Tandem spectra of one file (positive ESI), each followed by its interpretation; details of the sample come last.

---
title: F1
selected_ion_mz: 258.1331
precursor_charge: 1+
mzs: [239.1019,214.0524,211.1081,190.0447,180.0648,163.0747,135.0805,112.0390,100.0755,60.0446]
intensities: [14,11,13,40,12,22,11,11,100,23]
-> Best ion formula, uncertain: C12H20NO5+. Confidence 0.81. Retention 0.8 min.
Fragment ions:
  180.0648 C9H10NO3+ (loss of C3H10O2)
  163.0747 C10H11O2+ (loss of C2H9NO3)
  135.0805 C9H11O+ (loss of C3H9NO4)
  112.0390 C5H6NO2+ (loss of C7H14O3)
  100.0755 C5H10NO+ (loss of C7H10O4)
  60.0446 C2H6NO+ (loss of C10H14O4)

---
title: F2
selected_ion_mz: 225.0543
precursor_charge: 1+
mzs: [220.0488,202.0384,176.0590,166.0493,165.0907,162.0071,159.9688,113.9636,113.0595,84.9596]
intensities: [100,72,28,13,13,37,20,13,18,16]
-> Formula: undetermined. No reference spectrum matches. Retention 0.8 min.

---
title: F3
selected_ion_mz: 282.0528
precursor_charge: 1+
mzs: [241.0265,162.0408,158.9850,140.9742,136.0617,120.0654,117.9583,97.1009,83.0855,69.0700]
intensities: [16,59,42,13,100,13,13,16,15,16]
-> Likely iron adduct ion: FeC10H16N3O3+. Confidence 0.75. Retention 0.8 min.

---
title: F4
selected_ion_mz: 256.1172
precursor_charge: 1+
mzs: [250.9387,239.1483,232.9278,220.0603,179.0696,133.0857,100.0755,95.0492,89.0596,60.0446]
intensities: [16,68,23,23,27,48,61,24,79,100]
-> Composition C12H18NO5+; not identified further. A better scan would help confirm this. Confidence 0.96. Retention 0.9 min.
Fragment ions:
  179.0696 C10H11O3+ (loss of C2H7NO2)
  133.0857 C6H13O3+ (loss of C6H5NO2)
  95.0492 C6H7O+ (loss of C6H11NO4)
  89.0596 C4H9O2+ (loss of C8H9NO3)

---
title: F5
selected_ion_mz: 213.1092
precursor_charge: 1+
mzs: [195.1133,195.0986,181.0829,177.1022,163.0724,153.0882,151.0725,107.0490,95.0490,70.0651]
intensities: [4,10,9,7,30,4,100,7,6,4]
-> Best ion formula, uncertain: C9H18NaO4+. Another ion of the same compound would help confirm this. Confidence 0.74. Retention 0.9 min.
Fragment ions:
  195.0986 C9H16NaO3+ (loss of H2O)
  181.0829 C8H14NaO3+ (loss of CH4O)
  153.0882 C7H14NaO2+ (loss of C2H4O2)
  151.0725 C7H12NaO2+ (loss of C2H6O2)
  107.0490 C7H7O+ (loss of C2H11NaO3)
  95.0490 C6H7O+ (loss of C3H11NaO3)

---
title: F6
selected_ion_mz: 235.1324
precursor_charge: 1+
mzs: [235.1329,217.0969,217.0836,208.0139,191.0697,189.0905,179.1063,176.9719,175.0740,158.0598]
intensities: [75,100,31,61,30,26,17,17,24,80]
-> Best ion formula, uncertain: C14H19O3+. Retention 0.9 min.

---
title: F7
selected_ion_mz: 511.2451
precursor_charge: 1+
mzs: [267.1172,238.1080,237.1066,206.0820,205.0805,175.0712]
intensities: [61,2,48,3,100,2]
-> Best ion formula, uncertain: C16H32N12NaO6+. Another ion of the same compound would help confirm this. Confidence 0.66. Retention 0.9 min.
Fragment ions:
  267.1172 C8H16N6NaO3+
  237.1066 C7H14N6NaO2+
  205.0805 C6H10N6NaO+

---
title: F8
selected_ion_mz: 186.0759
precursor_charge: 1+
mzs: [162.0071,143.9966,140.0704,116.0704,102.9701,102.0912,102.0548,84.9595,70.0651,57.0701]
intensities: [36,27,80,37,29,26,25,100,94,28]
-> C8H12NO4+; most likely C8H11NO4 as [M+H]+. No structure assigned. Likely class: Carboxylic acids and derivatives. Confidence 0.84. Retention 1.0 min.
Fragment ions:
  140.0704 C7H10NO2+ (loss of CH2O2)
  116.0704 C5H10NO2+ (loss of C3H2O2)
  102.0912 C5H12NO+ (loss of C3O3)
  102.0548 C4H8NO2+ (loss of C4H4O2)
  70.0651 C4H8N+ (loss of C4H4O4)
  57.0701 C4H9+ (loss of C4H3NO4)

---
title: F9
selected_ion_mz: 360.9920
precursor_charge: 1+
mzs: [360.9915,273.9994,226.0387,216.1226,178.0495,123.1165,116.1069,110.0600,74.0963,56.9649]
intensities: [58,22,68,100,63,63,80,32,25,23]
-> Small ions: 123.1165 C9H15+, 116.1069 C6H14NO+, 110.0600 C6H8NO+, 74.0963 C4H12N+. Formula: undetermined. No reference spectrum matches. Retention 1.3 min.

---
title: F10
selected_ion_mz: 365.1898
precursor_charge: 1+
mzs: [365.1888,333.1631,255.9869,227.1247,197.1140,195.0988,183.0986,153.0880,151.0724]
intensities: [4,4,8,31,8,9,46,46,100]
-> Formula: undetermined. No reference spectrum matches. Retention 1.4 min.

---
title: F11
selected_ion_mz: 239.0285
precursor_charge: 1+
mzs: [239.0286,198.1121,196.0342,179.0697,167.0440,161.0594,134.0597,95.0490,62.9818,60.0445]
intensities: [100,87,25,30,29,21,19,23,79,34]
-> Small ions: 60.0445 C2H6NO+. Formula: undetermined. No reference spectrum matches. Retention 1.4 min.

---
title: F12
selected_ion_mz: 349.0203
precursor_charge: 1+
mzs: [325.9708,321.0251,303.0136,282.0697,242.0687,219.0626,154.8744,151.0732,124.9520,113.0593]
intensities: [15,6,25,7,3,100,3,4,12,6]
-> Small ions: 113.0593 C6H9O2+. Tentative formulas, best first: C10H16NaO8P2+ 0.08. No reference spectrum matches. Retention 2.0 min.

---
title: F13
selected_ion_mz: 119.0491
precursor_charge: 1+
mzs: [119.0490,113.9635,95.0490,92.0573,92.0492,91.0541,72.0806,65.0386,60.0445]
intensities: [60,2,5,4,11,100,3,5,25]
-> Composition C8H7O+; not identified further. Confidence 0.99. Retention 2.5 min.
Ranked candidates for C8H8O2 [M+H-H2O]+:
  Phenylacetic acid, O=C(O)Cc1ccccc1 0.30
  none of these 0.70
Fragment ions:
  119.0490 C8H7O+ precursor
  91.0541 C7H7+ (loss of CO)
  65.0386 C5H5+ (loss of C3H2O)

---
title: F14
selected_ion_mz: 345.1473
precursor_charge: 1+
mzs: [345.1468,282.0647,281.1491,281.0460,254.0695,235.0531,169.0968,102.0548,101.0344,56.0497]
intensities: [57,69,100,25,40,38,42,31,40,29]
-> Small ions: 169.0968 C8H13N2O2+, 102.0548 C4H8NO2+, 101.0344 C3H5N2O2+, 56.0497 C3H6N+. Formula: undetermined. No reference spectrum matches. Retention 2.7 min.

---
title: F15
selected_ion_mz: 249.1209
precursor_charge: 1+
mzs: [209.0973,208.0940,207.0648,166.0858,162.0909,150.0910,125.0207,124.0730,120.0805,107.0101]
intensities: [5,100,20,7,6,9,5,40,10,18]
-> Small ions: 150.0910 C9H12NO+, 120.0805 C8H10N+. Formula: undetermined. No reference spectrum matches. Retention 2.9 min.

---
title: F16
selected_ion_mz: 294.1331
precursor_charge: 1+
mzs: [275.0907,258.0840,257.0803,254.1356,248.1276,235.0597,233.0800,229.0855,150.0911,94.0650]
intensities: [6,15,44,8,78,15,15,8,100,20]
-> C15H20NO5+; most likely C15H19NO5 as [M+H]+. No structure assigned. Confidence 0.72. Retention 2.9 min.
Fragment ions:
  248.1276 C14H18NO3+ (loss of CH2O2)
  235.0597 C12H11O5+ (loss of C3H9N)
  233.0800 C13H13O4+ (loss of C2H7NO)
  229.0855 C14H13O3+ (loss of CH7NO2)
  150.0911 C9H12NO+ (loss of C6H8O4)
  94.0650 C6H8N+

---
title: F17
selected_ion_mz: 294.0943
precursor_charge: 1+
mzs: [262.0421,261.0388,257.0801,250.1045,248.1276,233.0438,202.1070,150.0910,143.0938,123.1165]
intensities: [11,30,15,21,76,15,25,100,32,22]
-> Best ion formula, uncertain: C12H17NNaO6+. Another ion of the same compound would help confirm this. Confidence 0.89. Retention 3.0 min.
Fragment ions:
  250.1045 C11H17NNaO4+ (loss of CO2)
  202.1070 C9H16NO4+ (loss of C3HNaO2)
  150.0910 C9H12NO+ (loss of C3H5NaO5)
  123.1165 C9H15+ (loss of C3H2NNaO6)

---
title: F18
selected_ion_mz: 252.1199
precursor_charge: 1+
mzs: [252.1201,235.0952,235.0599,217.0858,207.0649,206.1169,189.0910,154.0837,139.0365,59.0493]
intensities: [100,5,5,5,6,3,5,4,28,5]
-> Best ion formula, uncertain: C11H19NNaO4+. Confidence 0.77. Retention 3.1 min.
Fragment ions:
  252.1201 C11H19NNaO4+ precursor
  154.0837 C6H13NNaO2+ (loss of C5H6O2)
  139.0365 C5H8NaO3+ (loss of C6H11NO)
  59.0493 C3H7O+ (loss of C8H12NNaO3)

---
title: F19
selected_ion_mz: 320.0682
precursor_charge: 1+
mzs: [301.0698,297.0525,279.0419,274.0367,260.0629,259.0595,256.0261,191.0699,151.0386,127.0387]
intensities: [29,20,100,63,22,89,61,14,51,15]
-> Small ions: 127.0387 C6H7O3+. Formula: undetermined. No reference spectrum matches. Retention 3.2 min.

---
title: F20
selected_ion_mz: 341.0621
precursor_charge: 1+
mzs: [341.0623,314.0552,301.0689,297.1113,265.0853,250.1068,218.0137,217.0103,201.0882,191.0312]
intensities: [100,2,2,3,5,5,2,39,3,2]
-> [M+Na]+ of C16H14O7, probably SEK-4b, Cc1cc(O)cc2c1C(=O)CC(O)(Cc1cc(O)cc(=O)o1)O2. Confidence 0.76. Retention 3.3 min.
Ranked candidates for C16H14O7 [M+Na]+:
  SEK-4b, Cc1cc(O)cc2c1C(=O)CC(O)(Cc1cc(O)cc(=O)o1)O2 0.76
  none of these 0.24
Fragment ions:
  341.0623 C16H14NaO7+ precursor
  217.0103 C9H6NaO5+ (loss of C7H8O2)
  191.0312 C8H8NaO4+ (loss of C8H6O3)

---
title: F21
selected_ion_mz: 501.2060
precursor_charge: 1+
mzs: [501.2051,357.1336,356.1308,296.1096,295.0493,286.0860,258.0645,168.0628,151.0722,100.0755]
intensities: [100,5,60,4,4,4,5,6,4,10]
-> C20H34N2NaO11+; most likely C20H34N2O11 as [M+Na]+. No structure assigned. Confidence 0.73. Retention 3.3 min.
Fragment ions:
  501.2051 C20H34N2NaO11+ precursor
  356.1308 C14H23NNaO8+ (loss of C6H11NO3)
  296.1096 C12H19NNaO6+
  168.0628 C6H11NNaO3+
  151.0722 C7H12NaO2+
  100.0755 C5H10NO+

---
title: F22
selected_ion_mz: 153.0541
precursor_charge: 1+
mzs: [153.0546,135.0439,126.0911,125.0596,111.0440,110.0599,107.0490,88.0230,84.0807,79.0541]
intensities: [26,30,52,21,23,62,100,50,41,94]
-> Losses from the precursor: H2O to 135.0439, C2H2O to 111.0440, CH2O2 to 107.0490, C2H2O3 to 79.0541. Small ions: 125.0596 C7H9O2+, 111.0440 C6H7O2+, 107.0490 C7H7O+, 79.0541 C6H7+. Formula: undetermined. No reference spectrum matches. Retention 3.4 min.

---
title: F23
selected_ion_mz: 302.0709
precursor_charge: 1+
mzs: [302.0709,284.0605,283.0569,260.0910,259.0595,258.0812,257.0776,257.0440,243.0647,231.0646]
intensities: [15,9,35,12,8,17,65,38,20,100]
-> C14H14NaO6+; most likely C14H14O6 as [M+Na]+. No structure assigned. What was isolated is the M+1 isotope of that ion. Confidence 0.76. Retention 3.5 min.

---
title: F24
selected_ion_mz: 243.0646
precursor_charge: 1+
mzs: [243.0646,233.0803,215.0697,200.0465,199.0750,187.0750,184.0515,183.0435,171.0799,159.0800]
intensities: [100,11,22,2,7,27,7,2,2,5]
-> C14H11O4+; most likely C14H10O4 as [M+H]+. No structure assigned. Confidence 0.90. Retention 3.5 min.
Fragment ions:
  243.0646 C14H11O4+ precursor
  215.0697 C13H11O3+ (loss of CO)
  199.0750 C13H11O2+ (loss of CO2)
  187.0750 C12H11O2+ (loss of C2O2)
  184.0515 C12H8O2+•
  183.0435 C12H7O2+ (loss of C2H4O2)
  171.0799 C12H11O+ (loss of C2O3)
  159.0800 C11H11O+ (loss of C3O3)

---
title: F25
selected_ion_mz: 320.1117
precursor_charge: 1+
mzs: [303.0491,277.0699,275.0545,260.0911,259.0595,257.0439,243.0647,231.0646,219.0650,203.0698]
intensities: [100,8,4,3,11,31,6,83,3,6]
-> Best ion formula, uncertain: C16H18NO6+. Confidence 0.58. Retention 3.5 min.
Fragment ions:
  277.0699 C14H13O6+ (loss of C2H5N)
  275.0545 C14H11O6+ (loss of C2H7N)
  259.0595 C14H11O5+ (loss of C2H7NO)
  257.0439 C14H9O5+ (loss of C2H9NO)
  243.0647 C14H11O4+ (loss of C2H7NO2)
  231.0646 C13H11O4+ (loss of C3H7NO2)
  203.0698 C12H11O3+ (loss of C4H7NO3)

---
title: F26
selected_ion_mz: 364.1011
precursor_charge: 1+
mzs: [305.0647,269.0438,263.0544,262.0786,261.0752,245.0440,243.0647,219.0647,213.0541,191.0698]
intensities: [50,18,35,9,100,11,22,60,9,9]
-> Best ion formula, uncertain: C17H18NO8+. Confidence 0.77. Retention 3.6 min.
Fragment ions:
  305.0647 C15H13O7+ (loss of C2H5NO)
  269.0438 C15H9O5+ (loss of C2H9NO3)
  263.0544 C13H11O6+ (loss of C4H7NO2)
  261.0752 C14H13O5+ (loss of C3H5NO3)
  245.0440 C13H9O5+ (loss of C4H9NO3)
  243.0647 C14H11O4+ (loss of C3H7NO4)
  219.0647 C12H11O4+ (loss of C5H7NO4)
  213.0541 C13H9O3+ (loss of C4H9NO5)
  191.0698 C11H11O3+ (loss of C6H7NO5)

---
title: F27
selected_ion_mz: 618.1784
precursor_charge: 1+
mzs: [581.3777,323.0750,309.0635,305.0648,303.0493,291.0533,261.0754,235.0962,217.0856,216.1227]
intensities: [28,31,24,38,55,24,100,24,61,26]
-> Formula: undetermined. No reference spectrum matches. Retention 3.6 min.

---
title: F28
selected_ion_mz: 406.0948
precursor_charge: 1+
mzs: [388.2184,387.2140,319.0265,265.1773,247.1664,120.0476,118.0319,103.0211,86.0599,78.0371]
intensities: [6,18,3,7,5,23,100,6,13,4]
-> Best ion formula, uncertain: C19H20NO7S+. Confidence 0.68. Retention 3.6 min.
Fragment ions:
  120.0476 C4H10NOS+
  118.0319 C4H8NOS+
  103.0211 C4H7OS+
  86.0599 C4H8NO+
  78.0371 C2H8NS+

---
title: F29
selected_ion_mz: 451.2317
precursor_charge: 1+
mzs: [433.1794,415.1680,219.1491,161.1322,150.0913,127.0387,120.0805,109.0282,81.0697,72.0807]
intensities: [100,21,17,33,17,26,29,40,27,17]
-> Small ions: 161.1322 C12H17+, 150.0913 C9H12NO+, 127.0387 C6H7O3+, 120.0805 C8H10N+, 109.0282 C6H5O2+, 81.0697 C6H9+, 72.0807 C4H10N+. Commonly read as 120.0805 (phenylalanine immonium), though other structures fit. Formula: undetermined. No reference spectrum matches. Retention 3.7 min.

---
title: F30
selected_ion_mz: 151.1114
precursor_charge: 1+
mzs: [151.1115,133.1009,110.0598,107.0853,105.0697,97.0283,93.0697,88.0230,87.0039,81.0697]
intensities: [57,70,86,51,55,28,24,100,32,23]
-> Composition C10H15O+; not identified further. Confidence 1.00. Retention 3.7 min.
Fragment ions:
  151.1115 C10H15O+ precursor
  133.1009 C10H13+ (loss of H2O)
  107.0853 C8H11+ (loss of C2H4O)
  105.0697 C8H9+ (loss of C2H6O)
  93.0697 C7H9+ (loss of C3H6O)
  81.0697 C6H9+ (loss of C4H6O)

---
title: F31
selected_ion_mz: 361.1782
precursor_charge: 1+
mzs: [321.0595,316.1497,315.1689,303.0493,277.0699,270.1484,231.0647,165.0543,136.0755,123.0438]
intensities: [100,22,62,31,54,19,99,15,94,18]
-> Small ions: 136.0755 C8H10NO+, 123.0438 C7H7O2+. Commonly read as 136.0755 (tyrosine immonium), though other structures fit. Formula: undetermined. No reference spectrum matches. Retention 3.8 min.

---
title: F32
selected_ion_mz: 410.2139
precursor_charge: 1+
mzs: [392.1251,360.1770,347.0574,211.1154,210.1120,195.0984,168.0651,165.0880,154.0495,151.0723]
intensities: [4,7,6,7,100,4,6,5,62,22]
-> Small ions: 168.0651 C8H10NO3+, 154.0495 C7H8NO3+. Formula: undetermined. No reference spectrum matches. Retention 3.8 min.

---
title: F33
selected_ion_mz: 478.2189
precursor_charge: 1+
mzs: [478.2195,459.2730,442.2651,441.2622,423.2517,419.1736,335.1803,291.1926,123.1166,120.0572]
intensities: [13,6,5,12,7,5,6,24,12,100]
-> Best ion formula, uncertain: C24H28N7O4+. Confidence 0.58. Retention 3.8 min.
Ranked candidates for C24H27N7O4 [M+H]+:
  CN(C)C(=O)c1nccc(Nc2c(NC(c3nn(C)cc3C#N)C3(C)CCCC3)c(=O)c2=O)c1O 0.18
  none of these 0.82
Fragment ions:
  478.2195 C24H28N7O4+ precursor
  291.1926 C14H23N6O+ (loss of C10H5NO3)
  123.1166 C9H15+
  120.0572 C8H8O+•

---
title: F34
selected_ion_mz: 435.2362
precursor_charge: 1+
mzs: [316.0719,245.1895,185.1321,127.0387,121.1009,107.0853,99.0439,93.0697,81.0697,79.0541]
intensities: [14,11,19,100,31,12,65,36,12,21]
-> Tentative formulas, best first: C24H35O7+ 0.58. If right, neutral C24H34O7, [M+H]+. If C24H35O7+: main product ions: 245.1895 C17H25O+, 185.1321 C14H17+, 127.0387 C6H7O3+, 121.1009 C9H13+, 107.0853 C8H11+, 99.0439 C5H7O2+, 93.0697 C7H9+, 81.0697 C6H9+, 79.0541 C6H7+. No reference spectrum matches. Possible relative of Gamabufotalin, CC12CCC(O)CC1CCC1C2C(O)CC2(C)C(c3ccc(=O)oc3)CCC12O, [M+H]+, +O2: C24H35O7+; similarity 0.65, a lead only. Retention 3.9 min.

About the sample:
Sample origin: Alternaria
Instrument: Q Exactive
Study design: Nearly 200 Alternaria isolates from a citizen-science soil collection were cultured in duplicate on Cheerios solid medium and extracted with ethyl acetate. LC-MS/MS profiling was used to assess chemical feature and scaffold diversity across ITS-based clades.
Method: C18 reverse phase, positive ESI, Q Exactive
Extract: ethyl acetate
Time: 3 weeks
Material: fungal culture extract
Dataset: Chemical and Genetic Fungal Diversity
